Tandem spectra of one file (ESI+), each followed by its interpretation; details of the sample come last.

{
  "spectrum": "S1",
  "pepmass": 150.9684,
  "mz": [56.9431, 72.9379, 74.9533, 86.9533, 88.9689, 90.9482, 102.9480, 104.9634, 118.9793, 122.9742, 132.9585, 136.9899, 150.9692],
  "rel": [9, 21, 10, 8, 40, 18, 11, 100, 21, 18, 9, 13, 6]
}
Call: Reads as inorganic or metal-containing ion. Estimated probability 0.80. Retention 1170 s. CE 30.

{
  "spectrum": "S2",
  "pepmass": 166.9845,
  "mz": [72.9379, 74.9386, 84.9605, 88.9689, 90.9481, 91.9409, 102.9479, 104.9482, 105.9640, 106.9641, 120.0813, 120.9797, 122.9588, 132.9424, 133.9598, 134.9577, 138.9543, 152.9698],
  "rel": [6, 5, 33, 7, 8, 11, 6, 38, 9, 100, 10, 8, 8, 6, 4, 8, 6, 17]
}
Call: Reads as inorganic or metal-containing ion. Estimated probability 0.80. Retention 1170 s. CE 30.

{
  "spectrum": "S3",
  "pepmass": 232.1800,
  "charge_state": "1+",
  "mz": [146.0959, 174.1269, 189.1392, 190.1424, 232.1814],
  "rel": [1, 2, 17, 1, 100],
  "assignment": ["", "", "C12H17N2+ loss of C2H5N", "", "C14H22N3+ precursor"]
}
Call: Ion formula probably C14H22N3+. This scan alone may not settle the call. Estimated probability 0.76. Retention 1170 s. CE 30.

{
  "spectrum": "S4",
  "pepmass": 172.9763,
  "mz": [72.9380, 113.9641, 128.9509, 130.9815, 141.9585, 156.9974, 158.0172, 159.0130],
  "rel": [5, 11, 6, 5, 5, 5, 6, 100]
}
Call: Reads as inorganic or metal-containing ion. Estimated probability 0.80. Retention 1171 s. CE 30.

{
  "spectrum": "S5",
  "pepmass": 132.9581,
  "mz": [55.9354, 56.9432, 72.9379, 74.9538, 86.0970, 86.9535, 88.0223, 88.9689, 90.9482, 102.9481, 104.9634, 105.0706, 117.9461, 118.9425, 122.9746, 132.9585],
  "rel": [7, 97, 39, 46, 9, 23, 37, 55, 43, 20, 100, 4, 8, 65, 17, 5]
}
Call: Reads as inorganic or metal-containing ion. Estimated probability 0.80. Retention 1168 s. CE 30.

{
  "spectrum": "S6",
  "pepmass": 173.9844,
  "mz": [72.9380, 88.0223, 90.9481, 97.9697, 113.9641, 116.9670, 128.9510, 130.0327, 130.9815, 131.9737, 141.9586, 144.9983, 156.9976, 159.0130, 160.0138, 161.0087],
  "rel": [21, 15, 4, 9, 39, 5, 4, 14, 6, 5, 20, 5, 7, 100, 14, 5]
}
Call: Reads as inorganic or metal-containing ion. Estimated probability 0.80. Retention 1169 s. CE 30.

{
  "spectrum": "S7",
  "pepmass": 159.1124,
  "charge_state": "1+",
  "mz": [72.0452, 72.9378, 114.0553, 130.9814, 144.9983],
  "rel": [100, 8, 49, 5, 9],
  "assignment": ["C3H6NO+ loss of C4H9NO", "", "C5H8NO2+ loss of C2H7N", "", ""]
}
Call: Tentatively N,N-dimethylmorpholine-4-carboxamide, CN(C)C(=O)N1CCOCC1 or a related isomer (C7H14N2O2, [M+H]+). Estimated probability 0.51. Retention 1170 s. CE 30.
Candidates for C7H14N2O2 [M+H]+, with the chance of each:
- N,N-dimethylmorpholine-4-carboxamide, CN(C)C(=O)N1CCOCC1, p=0.48
- other, p=0.52

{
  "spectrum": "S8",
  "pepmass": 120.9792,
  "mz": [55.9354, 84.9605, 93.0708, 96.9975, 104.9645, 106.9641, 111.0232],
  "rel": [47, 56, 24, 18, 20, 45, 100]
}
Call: Reads as inorganic or metal-containing ion. Estimated probability 0.80. Retention 1169 s. CE 30.

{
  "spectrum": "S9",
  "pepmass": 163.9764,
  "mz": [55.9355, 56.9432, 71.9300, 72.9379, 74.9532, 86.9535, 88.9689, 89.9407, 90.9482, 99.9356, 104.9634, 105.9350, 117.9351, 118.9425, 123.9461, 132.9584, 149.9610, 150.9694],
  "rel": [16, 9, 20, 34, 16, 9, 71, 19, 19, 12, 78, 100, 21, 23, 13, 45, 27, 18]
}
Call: Reads as inorganic or metal-containing ion. Estimated probability 0.80. Retention 1170 s. CE 30.

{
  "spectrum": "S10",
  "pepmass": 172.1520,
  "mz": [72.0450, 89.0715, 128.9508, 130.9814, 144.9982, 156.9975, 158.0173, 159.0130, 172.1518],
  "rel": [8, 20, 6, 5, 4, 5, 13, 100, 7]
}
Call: Ion formula probably C9H19N2O+. The selected precursor is its M+1 isotope peak. The spectrum may be mixed. Retention 1169 s. CE 30.

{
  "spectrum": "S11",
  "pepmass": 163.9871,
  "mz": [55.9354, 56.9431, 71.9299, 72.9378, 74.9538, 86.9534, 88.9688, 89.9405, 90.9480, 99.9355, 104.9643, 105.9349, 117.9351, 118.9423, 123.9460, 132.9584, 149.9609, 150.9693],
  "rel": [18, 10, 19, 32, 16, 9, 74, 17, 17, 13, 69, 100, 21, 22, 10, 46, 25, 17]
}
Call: Reads as inorganic or metal-containing ion. Estimated probability 0.80. Retention 1169 s. CE 30.

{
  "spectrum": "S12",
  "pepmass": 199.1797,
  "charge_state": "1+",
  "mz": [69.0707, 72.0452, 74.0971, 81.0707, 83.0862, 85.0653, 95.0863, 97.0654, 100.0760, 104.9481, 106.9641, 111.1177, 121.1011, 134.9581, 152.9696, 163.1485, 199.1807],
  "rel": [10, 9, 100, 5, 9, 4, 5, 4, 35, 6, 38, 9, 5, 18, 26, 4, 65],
  "assignment": ["C5H9+ loss of C6H14N2O", "C3H6NO+ loss of C8H17N", "C4H12N+ loss of C7H11NO", "C6H9+ loss of C5H14N2O", "C6H11+ loss of C5H12N2O", "C5H9O+ loss of C6H14N2", "C7H11+ loss of C4H12N2O", "C6H9O+ loss of C5H14N2", "C5H10NO+ loss of C6H13N", "", "", "C8H15+ loss of C3H8N2O", "C9H13+ loss of C2H10N2O", "", "", "", "C11H23N2O+ precursor"]
}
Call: Ion formula probably C11H23N2O+. Likely class: Organic carbonic acids and derivatives. Estimated probability 0.59. The spectrum may be mixed. Retention 1170 s. CE 30.

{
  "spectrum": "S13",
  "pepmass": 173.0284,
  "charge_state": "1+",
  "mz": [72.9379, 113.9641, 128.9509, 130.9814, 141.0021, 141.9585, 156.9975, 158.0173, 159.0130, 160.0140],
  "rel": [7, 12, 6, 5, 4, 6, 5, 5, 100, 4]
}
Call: Reads as inorganic or metal-containing ion. Estimated probability 0.80. Retention 1171 s. CE 30.

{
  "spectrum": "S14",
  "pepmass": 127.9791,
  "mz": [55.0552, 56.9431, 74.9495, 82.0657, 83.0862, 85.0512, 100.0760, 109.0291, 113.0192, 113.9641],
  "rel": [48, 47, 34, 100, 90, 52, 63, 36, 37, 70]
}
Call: Reads as iron adduct ion (FeC3H6NO+). This scan alone may not settle the call. Estimated probability 0.92. Retention 1171 s. CE 30.

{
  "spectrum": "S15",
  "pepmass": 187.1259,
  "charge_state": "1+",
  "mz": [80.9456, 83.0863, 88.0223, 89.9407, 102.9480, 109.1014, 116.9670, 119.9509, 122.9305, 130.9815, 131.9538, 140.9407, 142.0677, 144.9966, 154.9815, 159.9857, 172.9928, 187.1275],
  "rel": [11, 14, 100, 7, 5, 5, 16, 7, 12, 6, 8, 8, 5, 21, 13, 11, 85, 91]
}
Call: Ion C9H19N2S+, likely [M+H]+ of C9H18N2S; structure open. Retention 1168 s. CE 30.

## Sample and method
Sample origin: Homo sapiens
Instrument: Agilent 6545 QTOF
Sample: strain: MDA-MB-231; genotype: KDM2B knockdown (shKDM2B); material: breast cancer cells; extract: 80% methanol; chromatography: Reversed phase; Agilent InfityLab Poroshell 120 SB-C18 (100 x 2.1mm, 2.7um)
Data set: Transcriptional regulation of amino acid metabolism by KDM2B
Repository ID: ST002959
